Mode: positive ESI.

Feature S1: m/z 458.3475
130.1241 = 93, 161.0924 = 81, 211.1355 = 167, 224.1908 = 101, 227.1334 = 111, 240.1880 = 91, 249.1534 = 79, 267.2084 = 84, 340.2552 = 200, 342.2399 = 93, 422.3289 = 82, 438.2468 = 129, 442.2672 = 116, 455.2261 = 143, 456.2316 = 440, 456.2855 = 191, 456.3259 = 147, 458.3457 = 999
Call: Losses from the precursor: 2 H2O to 422.3289. By mass alone: 130.1241 C7H16NO+. No formula scored well. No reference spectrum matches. Elutes at 4.3 min.

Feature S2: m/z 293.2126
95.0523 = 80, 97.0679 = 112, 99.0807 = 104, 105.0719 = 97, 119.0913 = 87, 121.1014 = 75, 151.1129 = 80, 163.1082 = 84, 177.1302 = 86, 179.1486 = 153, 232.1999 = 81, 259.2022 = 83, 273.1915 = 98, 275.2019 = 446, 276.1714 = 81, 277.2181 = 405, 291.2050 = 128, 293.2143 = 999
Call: Ion formula probably C18H29O3+. A better scan would help confirm this. Elutes at 4.3 min.

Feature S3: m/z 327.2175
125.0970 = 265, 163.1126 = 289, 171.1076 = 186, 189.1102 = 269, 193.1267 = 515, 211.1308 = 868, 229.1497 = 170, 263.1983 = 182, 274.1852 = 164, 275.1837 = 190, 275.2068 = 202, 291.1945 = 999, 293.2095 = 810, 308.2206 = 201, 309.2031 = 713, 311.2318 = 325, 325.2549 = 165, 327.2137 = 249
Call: Ion formula probably C18H31O5+. A better scan would help confirm this. Elutes at 4.4 min.

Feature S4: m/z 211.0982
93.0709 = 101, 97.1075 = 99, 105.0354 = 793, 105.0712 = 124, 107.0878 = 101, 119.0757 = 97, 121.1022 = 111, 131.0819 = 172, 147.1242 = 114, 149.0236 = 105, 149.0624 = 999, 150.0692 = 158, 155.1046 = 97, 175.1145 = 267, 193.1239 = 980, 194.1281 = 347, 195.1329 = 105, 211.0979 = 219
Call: Ion formula probably C11H15O4+. A better scan would help confirm this. Elutes at 4.4 min.

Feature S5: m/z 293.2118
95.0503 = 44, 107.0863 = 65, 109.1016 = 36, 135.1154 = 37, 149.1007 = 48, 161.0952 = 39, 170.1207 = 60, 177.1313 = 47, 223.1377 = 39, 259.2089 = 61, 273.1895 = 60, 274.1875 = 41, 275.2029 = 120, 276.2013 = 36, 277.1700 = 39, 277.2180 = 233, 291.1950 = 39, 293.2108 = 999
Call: Ion formula probably C18H29O3+. Elutes at 4.4 min.

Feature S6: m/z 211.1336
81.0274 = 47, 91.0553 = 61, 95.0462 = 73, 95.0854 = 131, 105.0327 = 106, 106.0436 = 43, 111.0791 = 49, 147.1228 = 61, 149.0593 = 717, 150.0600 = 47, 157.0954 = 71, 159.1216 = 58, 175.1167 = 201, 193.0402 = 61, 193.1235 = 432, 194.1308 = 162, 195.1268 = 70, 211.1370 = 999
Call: Losses from the precursor: H2O to 193.1235. Formula candidates: C12H19O3+ (score 0.85, explains 52%). The first would be C12H18O3 as [M+H]+. Assuming C12H19O3+: main product ions: 193.1235 C12H17O2+, 149.0593 C9H9O2+, 111.0791 C7H11O+, 105.0327 C7H5O+, 95.0854 C7H11+, 91.0553 C7H7+. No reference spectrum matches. Elutes at 4.4 min.

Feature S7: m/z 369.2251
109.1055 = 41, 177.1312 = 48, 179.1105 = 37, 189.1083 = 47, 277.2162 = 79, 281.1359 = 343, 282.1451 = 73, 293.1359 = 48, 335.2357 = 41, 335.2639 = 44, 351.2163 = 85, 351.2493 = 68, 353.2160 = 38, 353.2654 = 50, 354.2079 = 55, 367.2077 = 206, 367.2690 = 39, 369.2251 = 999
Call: Ion formula probably C20H33O6+. This ion alone may not settle the call. Elutes at 4.4 min.

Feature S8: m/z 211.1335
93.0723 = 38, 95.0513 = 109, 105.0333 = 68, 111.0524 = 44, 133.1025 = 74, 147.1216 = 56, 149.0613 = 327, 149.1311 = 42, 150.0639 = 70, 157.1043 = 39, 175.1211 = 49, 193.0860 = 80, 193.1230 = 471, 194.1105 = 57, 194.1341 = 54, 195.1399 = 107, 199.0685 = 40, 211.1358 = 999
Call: Losses from the precursor: H2O to 193.1230. Formula candidates: C12H19O3+ (score 0.90, explains 42%). The first would be C12H18O3 as [M+H]+. Assuming C12H19O3+: main product ions: 193.1230 C12H17O2+, 149.1311 C11H17+, 149.0613 C9H9O2+, 133.1025 C10H13+, 105.0333 C7H5O+. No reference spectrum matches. Elutes at 4.4 min.

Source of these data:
Organism: Homo sapiens
Acquired on: maXis
Study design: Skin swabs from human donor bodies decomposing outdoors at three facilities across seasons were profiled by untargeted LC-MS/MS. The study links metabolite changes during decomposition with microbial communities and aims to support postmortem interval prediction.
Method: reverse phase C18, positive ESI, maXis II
Clinical group: deceased
Extract: 80% methanol
Treatment: decomposition of donor body outdoors
Material: skin swab
Title: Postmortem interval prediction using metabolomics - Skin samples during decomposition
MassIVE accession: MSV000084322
